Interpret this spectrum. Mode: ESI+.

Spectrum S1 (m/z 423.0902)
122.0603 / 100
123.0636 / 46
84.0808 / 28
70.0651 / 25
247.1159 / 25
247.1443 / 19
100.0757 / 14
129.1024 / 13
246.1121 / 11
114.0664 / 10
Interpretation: Fragments with one fitting formula: 129.1024 C6H13N2O+, 122.0603 C7H8NO+, 114.0664 C4H8N3O+, 100.0757 C5H10NO+, 84.0808 C5H10N+, 70.0651 C4H8N+. Possible markers: 84.0808 (lysine or pipecolate immonium), 70.0651 (proline immonium). CE 50.

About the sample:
Organism listed for the study: Homo sapiens
Data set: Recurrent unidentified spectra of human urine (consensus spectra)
